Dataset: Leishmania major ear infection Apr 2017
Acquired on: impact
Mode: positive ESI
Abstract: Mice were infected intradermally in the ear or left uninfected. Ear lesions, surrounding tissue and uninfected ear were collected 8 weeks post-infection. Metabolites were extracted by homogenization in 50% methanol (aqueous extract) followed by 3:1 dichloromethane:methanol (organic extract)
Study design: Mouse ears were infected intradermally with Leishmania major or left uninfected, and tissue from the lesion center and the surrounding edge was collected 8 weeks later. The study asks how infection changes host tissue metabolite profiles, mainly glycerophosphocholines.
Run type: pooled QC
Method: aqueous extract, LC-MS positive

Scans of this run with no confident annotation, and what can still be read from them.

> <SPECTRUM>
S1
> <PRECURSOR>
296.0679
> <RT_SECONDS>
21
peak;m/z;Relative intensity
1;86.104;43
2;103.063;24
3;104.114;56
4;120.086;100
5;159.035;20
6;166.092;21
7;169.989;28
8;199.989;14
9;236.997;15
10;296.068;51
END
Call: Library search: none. Formula: undetermined. Neutral losses: C3H9N to 236.997.

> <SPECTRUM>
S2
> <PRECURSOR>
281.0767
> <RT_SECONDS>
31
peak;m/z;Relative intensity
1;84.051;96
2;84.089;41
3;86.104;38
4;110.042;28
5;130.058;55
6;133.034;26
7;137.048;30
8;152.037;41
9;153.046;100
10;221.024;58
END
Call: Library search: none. Formula: undetermined. Neutral losses: C5H7NO3 to 152.037.

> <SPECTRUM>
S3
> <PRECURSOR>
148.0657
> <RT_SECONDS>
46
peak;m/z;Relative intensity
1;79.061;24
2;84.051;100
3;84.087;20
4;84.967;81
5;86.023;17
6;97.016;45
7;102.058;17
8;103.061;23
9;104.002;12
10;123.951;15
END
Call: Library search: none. Formula: undetermined. Neutral losses: CH2O2 + H2O to 84.051.

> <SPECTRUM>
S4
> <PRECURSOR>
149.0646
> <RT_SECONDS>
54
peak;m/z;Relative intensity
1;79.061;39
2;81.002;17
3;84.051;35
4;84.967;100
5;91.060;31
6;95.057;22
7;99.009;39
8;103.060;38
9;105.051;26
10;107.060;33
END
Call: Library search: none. Formula: undetermined. Neutral losses: CH2O2 to 103.060, C5H8 to 81.002.

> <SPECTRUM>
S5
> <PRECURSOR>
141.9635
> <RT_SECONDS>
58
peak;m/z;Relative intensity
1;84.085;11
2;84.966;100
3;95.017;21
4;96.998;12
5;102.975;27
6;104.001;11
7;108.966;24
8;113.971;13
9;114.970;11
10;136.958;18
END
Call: Likely inorganic or metal-containing ion. This scan alone may not settle the call. Estimated probability 0.78.

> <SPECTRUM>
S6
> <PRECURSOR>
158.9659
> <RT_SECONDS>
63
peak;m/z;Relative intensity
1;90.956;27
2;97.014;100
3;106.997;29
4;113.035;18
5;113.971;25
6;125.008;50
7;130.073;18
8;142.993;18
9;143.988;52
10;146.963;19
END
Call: Likely inorganic or metal-containing ion. This scan alone may not settle the call. Estimated probability 0.76.

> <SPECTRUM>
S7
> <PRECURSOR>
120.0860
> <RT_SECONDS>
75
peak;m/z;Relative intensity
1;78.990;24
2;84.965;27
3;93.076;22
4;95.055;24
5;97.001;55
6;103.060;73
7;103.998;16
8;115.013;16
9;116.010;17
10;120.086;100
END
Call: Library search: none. Formula: undetermined. Neutral losses: NH3 to 103.060, HCN to 93.076.

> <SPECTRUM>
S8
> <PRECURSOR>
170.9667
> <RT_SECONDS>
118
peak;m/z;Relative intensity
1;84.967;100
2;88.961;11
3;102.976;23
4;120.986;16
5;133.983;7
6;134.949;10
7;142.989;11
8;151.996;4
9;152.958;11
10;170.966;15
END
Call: Likely inorganic or metal-containing ion. Estimated probability 0.80.

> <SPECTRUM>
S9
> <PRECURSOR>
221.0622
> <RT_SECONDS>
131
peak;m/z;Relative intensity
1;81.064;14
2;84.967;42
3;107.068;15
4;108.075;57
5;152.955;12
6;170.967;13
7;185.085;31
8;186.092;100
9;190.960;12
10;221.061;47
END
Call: Best ion formula, uncertain: C9H15Cl2N2+. This scan alone may not settle the call.

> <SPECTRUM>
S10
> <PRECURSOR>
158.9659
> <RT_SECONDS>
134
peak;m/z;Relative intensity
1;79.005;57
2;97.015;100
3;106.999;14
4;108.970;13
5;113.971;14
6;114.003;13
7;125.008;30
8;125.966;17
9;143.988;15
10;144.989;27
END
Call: Likely inorganic or metal-containing ion. This scan alone may not settle the call. Estimated probability 0.78.

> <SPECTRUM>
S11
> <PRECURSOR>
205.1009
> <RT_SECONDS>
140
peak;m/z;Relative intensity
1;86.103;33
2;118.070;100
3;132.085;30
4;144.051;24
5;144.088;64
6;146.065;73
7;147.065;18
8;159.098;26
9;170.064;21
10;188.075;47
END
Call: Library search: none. Formula: undetermined. Neutral losses: NH3 to 188.075, H2O + NH3 to 170.064.

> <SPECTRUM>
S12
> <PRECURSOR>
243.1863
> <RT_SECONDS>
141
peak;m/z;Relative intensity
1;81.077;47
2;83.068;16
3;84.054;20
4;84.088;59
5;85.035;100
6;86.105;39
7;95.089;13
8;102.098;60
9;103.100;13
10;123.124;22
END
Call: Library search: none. Formula: undetermined.

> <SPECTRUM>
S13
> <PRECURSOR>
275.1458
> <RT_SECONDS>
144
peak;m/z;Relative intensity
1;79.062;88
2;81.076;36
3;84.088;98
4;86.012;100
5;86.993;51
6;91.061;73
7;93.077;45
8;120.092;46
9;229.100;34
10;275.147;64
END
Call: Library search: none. Formula: undetermined.

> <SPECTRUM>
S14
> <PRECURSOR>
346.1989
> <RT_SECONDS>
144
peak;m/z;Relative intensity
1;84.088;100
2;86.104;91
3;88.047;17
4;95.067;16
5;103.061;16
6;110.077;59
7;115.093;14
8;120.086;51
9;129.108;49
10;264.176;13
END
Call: Best ion formula, uncertain: C18H29NNaO4+. Another ion of the same compound would help confirm this. Some main peaks are unassigned, so the spectrum may be mixed.

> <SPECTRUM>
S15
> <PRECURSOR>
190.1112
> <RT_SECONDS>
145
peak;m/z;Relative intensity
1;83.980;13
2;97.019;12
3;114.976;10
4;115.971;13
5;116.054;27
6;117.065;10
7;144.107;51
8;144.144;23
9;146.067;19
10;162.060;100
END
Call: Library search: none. Formula: undetermined. Neutral losses: CH2O2 to 144.107.

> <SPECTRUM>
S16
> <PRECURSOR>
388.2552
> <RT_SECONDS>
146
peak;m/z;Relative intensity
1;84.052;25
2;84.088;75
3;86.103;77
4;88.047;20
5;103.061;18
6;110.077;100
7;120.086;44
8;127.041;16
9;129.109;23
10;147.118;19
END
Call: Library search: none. Formula: undetermined.

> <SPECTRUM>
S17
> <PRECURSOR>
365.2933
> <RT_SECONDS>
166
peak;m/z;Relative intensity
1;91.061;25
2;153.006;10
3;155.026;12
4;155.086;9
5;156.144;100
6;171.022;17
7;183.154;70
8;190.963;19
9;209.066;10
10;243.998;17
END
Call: Best ion formula, uncertain: C20H37N4O2+. Another ion of the same compound would help confirm this. Some main peaks are unassigned, so the spectrum may be mixed.

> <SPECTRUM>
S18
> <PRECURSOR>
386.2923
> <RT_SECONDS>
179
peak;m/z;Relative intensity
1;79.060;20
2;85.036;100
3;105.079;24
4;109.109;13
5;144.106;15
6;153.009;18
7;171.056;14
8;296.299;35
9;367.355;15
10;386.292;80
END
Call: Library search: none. Formula: undetermined.

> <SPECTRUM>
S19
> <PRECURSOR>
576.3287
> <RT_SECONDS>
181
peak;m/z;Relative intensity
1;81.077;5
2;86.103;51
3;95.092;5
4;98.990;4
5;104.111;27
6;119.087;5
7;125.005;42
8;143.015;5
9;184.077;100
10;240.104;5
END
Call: Best ion formula, uncertain: C28H51NO9P+. Some main peaks are unassigned, so the spectrum may be mixed.

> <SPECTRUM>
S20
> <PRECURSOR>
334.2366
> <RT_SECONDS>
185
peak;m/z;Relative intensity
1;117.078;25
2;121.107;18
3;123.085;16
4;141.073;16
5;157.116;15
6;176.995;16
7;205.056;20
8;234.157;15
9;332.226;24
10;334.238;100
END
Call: Best ion formula, uncertain: C20H32NO3+. This scan alone may not settle the call. Some main peaks are unassigned, so the spectrum may be mixed.

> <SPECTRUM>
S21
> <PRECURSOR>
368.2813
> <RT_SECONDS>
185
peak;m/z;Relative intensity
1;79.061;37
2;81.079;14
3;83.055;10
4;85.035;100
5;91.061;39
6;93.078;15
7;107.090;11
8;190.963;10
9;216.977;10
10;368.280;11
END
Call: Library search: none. Formula: undetermined.

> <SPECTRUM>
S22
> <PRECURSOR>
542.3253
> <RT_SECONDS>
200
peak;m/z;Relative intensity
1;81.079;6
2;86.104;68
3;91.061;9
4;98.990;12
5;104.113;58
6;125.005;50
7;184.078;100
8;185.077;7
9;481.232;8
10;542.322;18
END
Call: A weak lead: LPC 20:5, C28H48NO7P, [M+H]+. Some main peaks are unassigned, so the spectrum may be mixed.

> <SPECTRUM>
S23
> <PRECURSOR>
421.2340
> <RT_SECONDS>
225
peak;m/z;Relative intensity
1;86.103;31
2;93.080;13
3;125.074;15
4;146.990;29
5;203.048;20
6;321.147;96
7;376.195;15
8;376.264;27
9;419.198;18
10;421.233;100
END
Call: [M+Na]+ of C18H39O7P; best candidate, uncertain: Tri(butoxyethyl)phosphate, CCCCOCCOP(=O)(OCCOCCCC)OCCOCCCC.

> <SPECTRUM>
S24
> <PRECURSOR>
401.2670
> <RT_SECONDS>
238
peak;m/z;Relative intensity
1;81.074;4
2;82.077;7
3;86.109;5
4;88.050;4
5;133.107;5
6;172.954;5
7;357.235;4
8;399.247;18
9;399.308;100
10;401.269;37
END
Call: Best ion formula, uncertain: C23H38NaO4+. This spectrum alone may not be enough to confirm it. Some main peaks are unassigned, so the spectrum may be mixed.

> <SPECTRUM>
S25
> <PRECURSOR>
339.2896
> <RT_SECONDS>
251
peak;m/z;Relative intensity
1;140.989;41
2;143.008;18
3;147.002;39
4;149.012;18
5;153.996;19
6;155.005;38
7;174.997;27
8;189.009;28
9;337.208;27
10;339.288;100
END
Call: Best ion formula, uncertain: C21H39O3+. Possibly formed in the source. Some main peaks are unassigned, so the spectrum may be mixed.

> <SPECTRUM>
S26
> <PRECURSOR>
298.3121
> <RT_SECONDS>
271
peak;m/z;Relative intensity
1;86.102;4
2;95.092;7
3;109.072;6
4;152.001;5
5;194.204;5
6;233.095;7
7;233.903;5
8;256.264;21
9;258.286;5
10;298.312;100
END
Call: Best ion formula, uncertain: C19H40NO+.

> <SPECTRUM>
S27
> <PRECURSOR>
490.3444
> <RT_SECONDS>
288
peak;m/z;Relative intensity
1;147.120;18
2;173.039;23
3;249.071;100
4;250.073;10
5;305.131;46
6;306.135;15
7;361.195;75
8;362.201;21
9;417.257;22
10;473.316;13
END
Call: Best ion formula, uncertain: C29H49NO3P+.

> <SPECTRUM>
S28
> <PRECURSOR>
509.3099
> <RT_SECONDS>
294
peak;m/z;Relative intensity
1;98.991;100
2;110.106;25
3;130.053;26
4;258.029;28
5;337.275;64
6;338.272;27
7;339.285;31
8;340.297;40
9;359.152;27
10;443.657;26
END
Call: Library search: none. Formula: undetermined.

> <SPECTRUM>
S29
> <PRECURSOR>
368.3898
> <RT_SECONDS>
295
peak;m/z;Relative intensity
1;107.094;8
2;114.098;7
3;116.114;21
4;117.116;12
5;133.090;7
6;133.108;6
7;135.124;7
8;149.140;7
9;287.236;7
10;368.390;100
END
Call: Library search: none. Formula: undetermined.

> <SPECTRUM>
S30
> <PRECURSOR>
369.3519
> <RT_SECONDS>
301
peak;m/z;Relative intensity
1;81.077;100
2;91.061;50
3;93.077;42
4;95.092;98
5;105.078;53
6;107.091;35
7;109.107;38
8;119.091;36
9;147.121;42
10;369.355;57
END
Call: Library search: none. Formula: undetermined.

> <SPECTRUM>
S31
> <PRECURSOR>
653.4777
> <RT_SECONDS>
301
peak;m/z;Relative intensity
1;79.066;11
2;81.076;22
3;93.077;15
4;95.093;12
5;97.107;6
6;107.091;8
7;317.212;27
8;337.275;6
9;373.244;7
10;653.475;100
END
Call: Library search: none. Formula: undetermined.

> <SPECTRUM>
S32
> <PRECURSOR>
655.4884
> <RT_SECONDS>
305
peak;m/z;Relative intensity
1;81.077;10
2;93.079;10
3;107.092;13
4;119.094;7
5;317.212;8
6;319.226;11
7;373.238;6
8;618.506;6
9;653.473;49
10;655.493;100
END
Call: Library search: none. Formula: undetermined.

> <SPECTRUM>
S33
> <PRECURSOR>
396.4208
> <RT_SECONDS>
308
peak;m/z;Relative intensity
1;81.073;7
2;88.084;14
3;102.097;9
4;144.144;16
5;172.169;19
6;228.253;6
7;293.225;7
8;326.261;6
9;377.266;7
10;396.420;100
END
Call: Best ion formula, uncertain: C26H54NO+.

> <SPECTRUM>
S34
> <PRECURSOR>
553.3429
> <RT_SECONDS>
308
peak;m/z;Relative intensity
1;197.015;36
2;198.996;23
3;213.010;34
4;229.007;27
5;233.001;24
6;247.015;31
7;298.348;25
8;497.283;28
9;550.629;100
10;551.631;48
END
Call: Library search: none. Formula: undetermined. Neutral losses: C4H8 to 497.283.
